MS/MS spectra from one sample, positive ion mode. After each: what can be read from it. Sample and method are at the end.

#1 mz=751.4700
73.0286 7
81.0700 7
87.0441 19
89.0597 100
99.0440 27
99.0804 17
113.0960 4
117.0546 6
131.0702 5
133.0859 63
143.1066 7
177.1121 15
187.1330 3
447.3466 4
Small ions: 143.1066 C8H15O2+, 117.0546 C5H9O3+, 99.0804 C6H11O+, 99.0440 C5H7O2+, 89.0597 C4H9O2+, 87.0441 C4H7O2+, 81.0700 C6H9+, 73.0286 C3H5O2+. Possible markers: 89.0597 (polyethylene glycol unit). It comes off at 154 s.

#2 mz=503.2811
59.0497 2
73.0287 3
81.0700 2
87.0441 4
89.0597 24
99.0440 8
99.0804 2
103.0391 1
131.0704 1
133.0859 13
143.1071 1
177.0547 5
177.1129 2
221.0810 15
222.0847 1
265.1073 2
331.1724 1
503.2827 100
Small ions: 99.0804 C6H11O+, 99.0440 C5H7O2+, 89.0597 C4H9O2+, 87.0441 C4H7O2+, 81.0700 C6H9+, 73.0287 C3H5O2+, 59.0497 C3H7O+. Possible markers: 89.0597 (polyethylene glycol unit). It comes off at 180 s.

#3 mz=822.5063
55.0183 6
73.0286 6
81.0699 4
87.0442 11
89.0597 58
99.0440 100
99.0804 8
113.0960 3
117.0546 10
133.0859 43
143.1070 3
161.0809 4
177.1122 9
Likely formula C37H72O18 ([M+NH4]+, ion C37H76NO18+). It comes off at 180 s.
Assigned peaks: 177.1122 C8H17O4+; 117.0546 C5H9O3+; 99.0804 C6H11O+; 99.0440 C5H7O2+; 89.0597 C4H9O2+; 87.0442 C4H7O2+; 73.0286 C3H5O2+; 55.0183 C3H3O+

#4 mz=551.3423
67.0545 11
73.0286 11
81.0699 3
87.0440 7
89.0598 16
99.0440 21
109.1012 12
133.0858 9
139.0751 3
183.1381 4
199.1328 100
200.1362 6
Tentative formulas, best first: C27H51O11+ (score 0.84, explains 96%). The first would be C27H50O11 as [M+H]+. If C27H51O11+: assigned ions: 199.1328 C11H19O3+, 183.1381 C11H19O2+, 109.1012 C8H13+, 99.0440 C5H7O2+, 89.0598 C4H9O2+, 87.0440 C4H7O2+, 73.0286 C3H5O2+, 67.0545 C5H7+. It comes off at 183 s.

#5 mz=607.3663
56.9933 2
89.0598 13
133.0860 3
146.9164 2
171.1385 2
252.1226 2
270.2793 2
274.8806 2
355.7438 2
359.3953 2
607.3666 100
Small ions: 171.1385 C10H19O2+, 89.0598 C4H9O2+. Possible markers: 89.0598 (polyethylene glycol unit). It comes off at 222 s.

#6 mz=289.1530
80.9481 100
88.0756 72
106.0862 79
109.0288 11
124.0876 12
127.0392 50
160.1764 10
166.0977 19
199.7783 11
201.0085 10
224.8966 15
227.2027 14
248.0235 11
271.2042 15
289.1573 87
The ion is C12H27NaO4P+. This ion alone may not settle the call. It comes off at 260 s.

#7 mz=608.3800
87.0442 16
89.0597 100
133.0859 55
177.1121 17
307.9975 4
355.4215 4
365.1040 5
Small ions: 89.0597 C4H9O2+, 87.0442 C4H7O2+. Possible markers: 89.0597 (polyethylene glycol unit). Tentative formulas, best first: C33H54NO9+ (score 0.48, explains 82%). It comes off at 350 s.

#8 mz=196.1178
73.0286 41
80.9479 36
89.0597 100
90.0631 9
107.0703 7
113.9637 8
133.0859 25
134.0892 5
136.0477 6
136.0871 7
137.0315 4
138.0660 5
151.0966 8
[M+NH4]+ of C7H14O5; a weak lead is 2-[2-(2-hydroxyethoxy)ethoxy]ethyl formate, O=COCCOCCOCCO or something close to it. It comes off at 351 s.
Structure candidates for C7H14O5 [M+NH4]+, most likely first: 2-[2-(2-hydroxyethoxy)ethoxy]ethyl formate, O=COCCOCCOCCO (25%); not listed (75%)
Assigned peaks: 151.0966 C6H15O4+ loss of CH3NO; 107.0703 C4H11O3+ loss of C3H7NO2; 89.0597 C4H9O2+; 73.0286 C3H5O2+

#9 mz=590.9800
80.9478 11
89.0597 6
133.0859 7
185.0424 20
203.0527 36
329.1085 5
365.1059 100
Small ions: 89.0597 C4H9O2+. It comes off at 352 s.

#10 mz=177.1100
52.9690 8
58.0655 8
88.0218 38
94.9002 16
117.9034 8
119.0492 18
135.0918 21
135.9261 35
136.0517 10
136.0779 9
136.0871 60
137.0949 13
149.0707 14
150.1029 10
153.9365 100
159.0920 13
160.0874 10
Small ions: 58.0655 C3H8N+. It comes off at 402 s.

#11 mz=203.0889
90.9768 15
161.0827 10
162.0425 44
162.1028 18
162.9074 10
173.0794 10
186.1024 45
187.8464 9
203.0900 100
Losses from the precursor: CH2O to 173.0794. It comes off at 437 s.

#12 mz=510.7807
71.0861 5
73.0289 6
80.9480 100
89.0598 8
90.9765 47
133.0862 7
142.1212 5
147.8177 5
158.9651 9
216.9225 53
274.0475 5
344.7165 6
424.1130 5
Likely inorganic or metal-containing ion. It comes off at 471 s.

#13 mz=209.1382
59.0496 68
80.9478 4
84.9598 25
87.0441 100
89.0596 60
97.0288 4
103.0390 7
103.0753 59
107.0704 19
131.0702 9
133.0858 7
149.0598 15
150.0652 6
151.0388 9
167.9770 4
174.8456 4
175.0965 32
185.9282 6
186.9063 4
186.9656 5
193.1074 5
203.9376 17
[M+H]+ of C9H20O5; a weak lead is COCCOCCOCCOCCO or something close to it. It comes off at 545 s.
Structure candidates for C9H20O5 [M+H]+, most likely first: COCCOCCOCCOCCO (41%); not listed (59%)
Assigned peaks: 193.1074 C8H17O5+ loss of CH4; 175.0965 C8H15O4+ loss of CH6O; 131.0702 C6H11O3+ loss of C3H10O2; 107.0704 C4H11O3+; 103.0753 C5H11O2+; 103.0390 C4H7O3+; 89.0596 C4H9O2+; 87.0441 C4H7O2+; 59.0496 C3H7O+

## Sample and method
Source given for the study: environmental samples
Acquired on: Q Exactive
Preparation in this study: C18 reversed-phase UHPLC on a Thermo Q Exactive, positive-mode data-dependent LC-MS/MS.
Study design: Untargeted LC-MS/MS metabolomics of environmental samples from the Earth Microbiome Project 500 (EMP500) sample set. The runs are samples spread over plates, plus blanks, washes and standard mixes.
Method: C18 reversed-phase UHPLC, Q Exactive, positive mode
Data set: EMP 500 Metabolomics
Accession: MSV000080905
